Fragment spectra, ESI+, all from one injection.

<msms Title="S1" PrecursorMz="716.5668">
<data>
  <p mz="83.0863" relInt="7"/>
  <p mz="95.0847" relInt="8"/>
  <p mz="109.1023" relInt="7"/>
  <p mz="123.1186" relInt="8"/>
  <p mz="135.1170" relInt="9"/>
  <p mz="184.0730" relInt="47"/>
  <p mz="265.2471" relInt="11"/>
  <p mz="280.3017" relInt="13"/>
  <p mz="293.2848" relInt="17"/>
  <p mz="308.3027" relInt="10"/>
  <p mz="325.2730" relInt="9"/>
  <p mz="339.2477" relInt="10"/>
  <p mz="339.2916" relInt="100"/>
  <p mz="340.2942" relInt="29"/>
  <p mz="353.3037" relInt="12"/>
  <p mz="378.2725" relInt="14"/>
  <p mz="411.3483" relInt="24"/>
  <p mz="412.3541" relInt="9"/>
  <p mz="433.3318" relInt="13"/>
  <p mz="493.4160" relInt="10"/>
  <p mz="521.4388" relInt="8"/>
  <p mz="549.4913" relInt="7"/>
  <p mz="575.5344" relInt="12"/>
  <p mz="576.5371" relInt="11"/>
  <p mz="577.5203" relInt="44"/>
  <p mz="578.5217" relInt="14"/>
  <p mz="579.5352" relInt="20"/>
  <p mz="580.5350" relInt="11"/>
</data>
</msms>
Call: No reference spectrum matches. Formula: undetermined. RT = 471 s

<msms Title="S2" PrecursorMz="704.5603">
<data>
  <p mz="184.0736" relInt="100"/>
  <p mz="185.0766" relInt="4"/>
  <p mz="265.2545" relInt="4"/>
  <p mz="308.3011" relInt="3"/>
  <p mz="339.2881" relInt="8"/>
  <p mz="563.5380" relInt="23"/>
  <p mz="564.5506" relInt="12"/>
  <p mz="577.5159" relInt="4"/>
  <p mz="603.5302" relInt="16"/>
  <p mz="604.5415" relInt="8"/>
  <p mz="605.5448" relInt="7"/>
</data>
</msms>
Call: Ion formula probably C39H79NO7P+. Likely class: Glycerophospholipids. Estimated probability 0.80. RT = 493 s.
Peak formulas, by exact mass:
- 604.5415 C35H75NO4P+
- 563.5380 C37H71O3+
- 339.2881 C21H39O3+

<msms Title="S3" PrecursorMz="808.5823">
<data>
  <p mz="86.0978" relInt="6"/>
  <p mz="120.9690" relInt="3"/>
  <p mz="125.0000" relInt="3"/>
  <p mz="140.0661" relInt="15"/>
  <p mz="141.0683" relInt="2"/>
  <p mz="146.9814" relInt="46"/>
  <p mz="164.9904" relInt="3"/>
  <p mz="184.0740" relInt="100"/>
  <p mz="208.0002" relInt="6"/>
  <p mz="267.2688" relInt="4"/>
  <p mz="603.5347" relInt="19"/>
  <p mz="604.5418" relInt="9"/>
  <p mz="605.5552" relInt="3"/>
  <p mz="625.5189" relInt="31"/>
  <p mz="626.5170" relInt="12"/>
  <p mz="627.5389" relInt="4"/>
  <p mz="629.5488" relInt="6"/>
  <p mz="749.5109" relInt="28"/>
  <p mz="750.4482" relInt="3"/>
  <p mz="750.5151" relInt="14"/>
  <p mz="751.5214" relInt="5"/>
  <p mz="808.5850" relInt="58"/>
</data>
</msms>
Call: Ion formula probably C44H84NNaO8P+. Another ion of the same compound would help confirm this. Estimated probability 0.77. RT = 474 s.
Peak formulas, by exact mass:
- 808.5850 C44H84NNaO8P+ precursor
- 749.5109 C41H75NaO8P+
- 267.2688 C18H35O+
- 146.9814 C2H5NaO4P+

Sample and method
Instrument: maXis
Run type: blank
Method: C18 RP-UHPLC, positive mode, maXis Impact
Study: GFOP - Food - Plate8 normalLQ
Keywords: Global FoodOmics, GFOP, food, beverage, liquid, metabolome
